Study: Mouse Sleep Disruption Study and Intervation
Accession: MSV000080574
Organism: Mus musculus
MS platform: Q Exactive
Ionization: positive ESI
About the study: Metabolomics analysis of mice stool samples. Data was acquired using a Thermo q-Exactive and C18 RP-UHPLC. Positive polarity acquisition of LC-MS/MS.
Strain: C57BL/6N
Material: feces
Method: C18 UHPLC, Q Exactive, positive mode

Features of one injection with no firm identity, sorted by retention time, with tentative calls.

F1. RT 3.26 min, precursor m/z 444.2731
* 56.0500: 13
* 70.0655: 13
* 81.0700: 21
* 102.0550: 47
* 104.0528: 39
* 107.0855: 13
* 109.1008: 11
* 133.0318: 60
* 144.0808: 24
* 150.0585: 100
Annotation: Fragments with one fitting formula: 144.0808 C10H10N+, 109.1008 C8H13+, 107.0855 C8H11+, 102.0550 C4H8NO2+, 81.0700 C6H9+, 70.0655 C4H8N+, 56.0500 C3H6N+.

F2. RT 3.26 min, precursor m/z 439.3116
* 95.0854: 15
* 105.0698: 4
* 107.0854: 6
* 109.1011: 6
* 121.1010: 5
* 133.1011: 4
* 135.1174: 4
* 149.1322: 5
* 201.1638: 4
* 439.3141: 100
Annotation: Best ion formula, uncertain: C22H44N2NaO5+. Another ion of the same compound would help confirm this.
Assigned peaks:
439.3141: C22H44N2NaO5+ (precursor)
201.1638: C15H21+
149.1322: C11H17+
135.1174: C10H15+
133.1011: C10H13+
121.1010: C9H13+
109.1011: C8H13+
107.0854: C8H11+
105.0698: C8H9+
95.0854: C7H11+

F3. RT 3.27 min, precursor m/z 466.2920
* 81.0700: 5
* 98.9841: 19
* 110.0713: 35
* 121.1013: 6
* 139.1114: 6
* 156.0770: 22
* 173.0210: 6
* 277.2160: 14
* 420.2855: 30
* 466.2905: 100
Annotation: Precursor loses CH2O2 to 420.2855. Fragments with one fitting formula: 121.1013 C9H13+, 81.0700 C6H9+. Candidate ion formulas, none certain: C24H40N3O6+, score 0.37.

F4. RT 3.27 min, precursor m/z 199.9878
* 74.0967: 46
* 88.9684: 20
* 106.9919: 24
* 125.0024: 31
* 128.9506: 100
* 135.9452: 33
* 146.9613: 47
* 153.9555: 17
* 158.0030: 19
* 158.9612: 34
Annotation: Likely inorganic or metal-containing ion.

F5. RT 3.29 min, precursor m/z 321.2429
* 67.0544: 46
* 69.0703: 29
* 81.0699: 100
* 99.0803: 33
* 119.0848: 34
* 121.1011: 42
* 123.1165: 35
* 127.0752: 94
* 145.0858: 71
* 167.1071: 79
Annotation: Likely formula C20H32O3 ([M+H]+, ion C20H33O3+).
Assigned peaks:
167.1071: C10H15O2+ (loss of C10H18O)
145.0858: C7H13O3+ (loss of C13H20)
127.0752: C7H11O2+ (loss of C13H22O)
123.1165: C9H15+ (loss of C11H18O3)
121.1011: C9H13+
119.0848: C9H11+
99.0803: C6H11O+
81.0699: C6H9+
69.0703: C5H9+
67.0544: C5H7+

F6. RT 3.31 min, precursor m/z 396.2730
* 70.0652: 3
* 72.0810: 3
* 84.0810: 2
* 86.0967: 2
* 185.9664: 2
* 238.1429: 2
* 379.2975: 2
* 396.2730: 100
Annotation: Best ion formula, uncertain: C20H39NNaO5+. Another ion of the same compound would help confirm this.
Assigned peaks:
396.2730: C20H39NNaO5+ (precursor)
238.1429: C11H21NNaO3+ (loss of C9H18O2)
86.0967: C5H12N+
84.0810: C5H10N+
72.0810: C4H10N+
70.0652: C4H8N+

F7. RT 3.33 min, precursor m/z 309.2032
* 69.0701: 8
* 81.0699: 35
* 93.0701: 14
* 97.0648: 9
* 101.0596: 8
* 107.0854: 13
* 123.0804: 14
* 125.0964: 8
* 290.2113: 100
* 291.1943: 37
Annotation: Precursor loses H2O to 291.1943. Fragments with one fitting formula: 125.0964 C8H13O+, 107.0854 C8H11+, 93.0701 C7H9+, 81.0699 C6H9+, 69.0701 C5H9+.

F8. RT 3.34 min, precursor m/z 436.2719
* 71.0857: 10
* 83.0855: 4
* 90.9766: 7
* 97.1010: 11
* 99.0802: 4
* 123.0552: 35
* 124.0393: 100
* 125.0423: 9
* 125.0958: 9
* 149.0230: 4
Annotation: Fragments with one fitting formula: 97.1010 C7H13+, 71.0857 C5H11+. Candidate ion formulas, none certain: C23H39N3O3P+, score 0.17.

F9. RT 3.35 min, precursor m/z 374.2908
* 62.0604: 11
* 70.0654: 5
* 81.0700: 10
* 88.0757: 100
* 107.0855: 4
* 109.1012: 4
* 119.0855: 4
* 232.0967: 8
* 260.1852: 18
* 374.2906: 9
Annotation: Likely formula C20H39NO5 ([M+H]+, ion C20H40NO5+). A better scan would help confirm this.
Assigned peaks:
374.2906: C20H40NO5+ (precursor)
260.1852: C13H26NO4+ (loss of C7H14O)
119.0855: C9H11+
109.1012: C8H13+
107.0855: C8H11+
88.0757: C4H10NO+
81.0700: C6H9+
70.0654: C4H8N+
62.0604: C2H8NO+

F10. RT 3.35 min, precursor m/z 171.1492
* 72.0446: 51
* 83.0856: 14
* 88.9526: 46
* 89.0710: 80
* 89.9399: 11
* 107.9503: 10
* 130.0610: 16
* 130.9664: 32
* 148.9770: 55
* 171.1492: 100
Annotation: The ion is C9H19N2O+.

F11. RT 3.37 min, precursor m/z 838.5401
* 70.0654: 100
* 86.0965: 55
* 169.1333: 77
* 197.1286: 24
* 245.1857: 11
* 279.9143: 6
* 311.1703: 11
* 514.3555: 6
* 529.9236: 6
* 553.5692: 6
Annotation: Fragments with one fitting formula: 86.0965 C5H12N+, 70.0654 C4H8N+.

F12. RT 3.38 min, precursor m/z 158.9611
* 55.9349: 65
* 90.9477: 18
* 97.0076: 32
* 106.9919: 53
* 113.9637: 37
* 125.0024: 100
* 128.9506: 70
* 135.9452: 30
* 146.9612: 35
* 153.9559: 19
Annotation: Likely inorganic or metal-containing ion.

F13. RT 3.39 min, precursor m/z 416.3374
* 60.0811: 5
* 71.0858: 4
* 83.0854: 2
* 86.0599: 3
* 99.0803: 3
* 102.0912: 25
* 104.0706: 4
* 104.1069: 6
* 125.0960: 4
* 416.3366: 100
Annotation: Best ion formula, uncertain: C23H46NO5+.
Assigned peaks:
416.3366: C23H46NO5+ (precursor)
125.0960: C8H13O+
104.1069: C5H14NO+
104.0706: C4H10NO2+
102.0912: C5H12NO+
99.0803: C6H11O+
86.0599: C4H8NO+
83.0854: C6H11+
71.0858: C5H11+
60.0811: C3H10N+

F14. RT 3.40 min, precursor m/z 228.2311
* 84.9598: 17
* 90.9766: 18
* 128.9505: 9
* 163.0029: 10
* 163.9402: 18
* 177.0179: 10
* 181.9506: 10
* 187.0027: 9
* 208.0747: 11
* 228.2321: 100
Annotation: Best ion formula, uncertain: C14H30NO+. The call may need more than this one scan.

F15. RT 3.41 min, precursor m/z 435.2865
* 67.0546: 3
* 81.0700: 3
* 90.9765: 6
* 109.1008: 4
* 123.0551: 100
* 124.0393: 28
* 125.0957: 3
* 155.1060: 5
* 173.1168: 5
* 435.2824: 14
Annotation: Best ion formula, uncertain: C24H39N2O5+. A better scan would help confirm this.
Assigned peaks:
435.2824: C24H39N2O5+ (precursor)
173.1168: C9H17O3+
155.1060: C9H15O2+
124.0393: C6H6NO2+
123.0551: C6H7N2O+
109.1008: C8H13+
